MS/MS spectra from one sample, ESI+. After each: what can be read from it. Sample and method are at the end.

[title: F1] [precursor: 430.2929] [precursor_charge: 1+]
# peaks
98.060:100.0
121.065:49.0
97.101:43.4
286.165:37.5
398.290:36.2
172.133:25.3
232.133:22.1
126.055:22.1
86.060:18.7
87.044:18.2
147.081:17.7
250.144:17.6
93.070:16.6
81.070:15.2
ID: Fragment formulas: 121.065 C8H9O+, 98.060 C5H8NO+. Best ion formula, uncertain: C26H40NO4+. Estimated probability 0.70. Eluted at 553 s.

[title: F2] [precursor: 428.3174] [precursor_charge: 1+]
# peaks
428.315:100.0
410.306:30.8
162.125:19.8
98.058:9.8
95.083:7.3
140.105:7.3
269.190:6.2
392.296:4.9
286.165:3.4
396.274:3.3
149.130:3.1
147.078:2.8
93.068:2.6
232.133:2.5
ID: Best ion formula, uncertain: C27H42NO3+. This scan alone may not settle the call. Estimated probability 0.73. Eluted at 543 s.

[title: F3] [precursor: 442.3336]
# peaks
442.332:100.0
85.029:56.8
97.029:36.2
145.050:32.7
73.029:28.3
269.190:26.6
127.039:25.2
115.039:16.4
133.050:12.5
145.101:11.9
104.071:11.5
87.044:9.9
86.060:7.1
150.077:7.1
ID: Small ions: 127.039 C6H7O3+, 115.039 C5H7O3+, 97.029 C5H5O2+, 85.029 C4H5O2+, 73.029 C3H5O2+. Eluted at 547 s.

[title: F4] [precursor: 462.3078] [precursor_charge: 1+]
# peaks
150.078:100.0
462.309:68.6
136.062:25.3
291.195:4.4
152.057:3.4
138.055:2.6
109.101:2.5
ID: Formula candidates: C24H40N5O4+, score 0.17. Small ions: 150.078 C6H8N5+, 136.062 C5H6N5+. Eluted at 540 s.

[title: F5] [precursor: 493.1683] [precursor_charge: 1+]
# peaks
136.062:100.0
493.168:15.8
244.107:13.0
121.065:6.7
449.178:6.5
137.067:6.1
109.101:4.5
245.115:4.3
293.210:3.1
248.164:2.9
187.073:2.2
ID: Main product ions: 449.178 C21H30NaO9+, 121.065 C8H9O+, 109.101 C8H13+. Best ion formula, uncertain: C22H30NaO11+. Much of the strong signal is not assigned to this ion. Eluted at 554 s.

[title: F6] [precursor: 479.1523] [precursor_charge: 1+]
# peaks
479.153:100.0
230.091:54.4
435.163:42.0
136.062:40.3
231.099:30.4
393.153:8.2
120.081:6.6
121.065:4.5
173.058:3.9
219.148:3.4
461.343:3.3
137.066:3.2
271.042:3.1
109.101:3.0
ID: Neutral losses: CO2 to 435.163, C3H2O3 to 393.153. Small ions: 136.062 C5H6N5+, 121.065 C8H9O+, 120.081 C8H10N+, 109.101 C8H13+. Eluted at 545 s.

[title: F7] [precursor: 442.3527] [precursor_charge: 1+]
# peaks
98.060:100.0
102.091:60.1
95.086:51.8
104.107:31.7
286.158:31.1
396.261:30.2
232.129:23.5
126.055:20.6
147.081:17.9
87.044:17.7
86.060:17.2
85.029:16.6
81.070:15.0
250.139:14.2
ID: Best ion formula, uncertain: C25H48NO5+. This scan alone may not settle the call. Estimated probability 0.90. Eluted at 551 s.

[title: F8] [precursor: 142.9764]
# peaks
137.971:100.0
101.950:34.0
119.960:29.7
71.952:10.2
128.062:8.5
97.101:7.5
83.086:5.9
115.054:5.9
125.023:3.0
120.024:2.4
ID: Reads as inorganic or metal-containing ion. Estimated probability 0.80. Eluted at 546 s.

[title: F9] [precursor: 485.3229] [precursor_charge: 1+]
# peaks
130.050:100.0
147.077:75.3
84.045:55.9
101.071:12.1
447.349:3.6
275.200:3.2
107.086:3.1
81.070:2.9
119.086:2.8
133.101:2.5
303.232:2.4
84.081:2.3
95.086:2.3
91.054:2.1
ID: Likely formula C25H44N2O7 ([M+H]+, ion C25H45N2O7+). Likely class: Carboxylic acids and derivatives. Estimated probability 0.78. Eluted at 541 s.

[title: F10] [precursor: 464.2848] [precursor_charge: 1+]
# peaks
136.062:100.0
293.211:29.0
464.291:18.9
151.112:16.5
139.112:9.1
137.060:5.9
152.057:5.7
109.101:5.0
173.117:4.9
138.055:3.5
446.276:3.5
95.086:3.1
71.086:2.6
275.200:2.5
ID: Likely formula C23H37N5O5 ([M+H]+, ion C23H38N5O5+). Estimated probability 0.71. Eluted at 552 s.

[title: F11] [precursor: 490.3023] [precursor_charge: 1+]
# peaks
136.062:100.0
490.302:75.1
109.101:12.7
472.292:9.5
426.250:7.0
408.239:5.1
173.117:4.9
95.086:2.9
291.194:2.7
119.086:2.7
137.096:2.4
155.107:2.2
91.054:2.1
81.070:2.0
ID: Fragment formulas: 472.292 C25H38N5O4+, 136.062 C5H6N5+, 109.101 C8H13+. Likely formula C25H39N5O5 ([M+H]+, ion C25H40N5O5+). Estimated probability 0.79. Eluted at 544 s.

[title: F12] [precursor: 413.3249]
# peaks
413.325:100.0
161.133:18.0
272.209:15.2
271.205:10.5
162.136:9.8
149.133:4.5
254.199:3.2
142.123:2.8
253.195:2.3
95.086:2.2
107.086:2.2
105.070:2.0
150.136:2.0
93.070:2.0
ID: Small ions: 161.133 C12H17+, 149.133 C11H17+, 142.123 C8H16NO+, 107.086 C8H11+, 95.086 C7H11+. Eluted at 551 s.

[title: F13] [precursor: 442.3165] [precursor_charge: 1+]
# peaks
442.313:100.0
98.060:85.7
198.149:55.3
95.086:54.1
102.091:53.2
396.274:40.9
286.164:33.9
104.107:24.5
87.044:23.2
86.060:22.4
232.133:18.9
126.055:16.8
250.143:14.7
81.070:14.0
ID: Formula candidates: C24H44NO6+, score 0.85. Assuming C24H44NO6+: main product ions: 396.274 C22H38NO5+, 286.164 C14H24NO5+, 232.133 C14H18NO2+, 198.149 C11H20NO2+, 95.086 C7H11+, 87.044 C4H7O2+. Neutral losses: C2H6O to 396.274. Eluted at 553 s.

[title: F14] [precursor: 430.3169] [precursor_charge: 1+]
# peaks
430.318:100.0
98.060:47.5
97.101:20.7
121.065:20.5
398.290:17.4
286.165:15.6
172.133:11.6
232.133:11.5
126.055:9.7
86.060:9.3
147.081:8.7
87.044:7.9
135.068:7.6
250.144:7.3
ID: Formula candidates: C23H44NO6+, score 0.65. Neutral losses: CH4O to 398.290. Small ions: 172.133 C9H18NO2+, 126.055 C6H8NO2+, 121.065 C8H9O+, 98.060 C5H8NO+, 97.101 C7H13+. Eluted at 553 s.

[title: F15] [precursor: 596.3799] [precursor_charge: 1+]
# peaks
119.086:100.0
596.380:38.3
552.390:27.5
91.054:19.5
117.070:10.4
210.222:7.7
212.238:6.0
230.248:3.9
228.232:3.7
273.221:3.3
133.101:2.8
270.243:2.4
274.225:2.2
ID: Formula candidates: C32H54NO9+, score 0.71. Neutral losses: CO2 to 552.390. Small ions: 119.086 C9H11+, 117.070 C9H9+, 91.054 C7H7+. Eluted at 542 s.

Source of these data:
Source: Solanum lycopersicum
Mass spectrometer: Q Exactive
Run details: material: Seedling; extract: methanol-water (1:1); method: Scherzo column, positive ESI, Q Exactive; time: 48h
Data set: Tomato Endophyte Positive Mode
Tags: Tomato, Endophyte
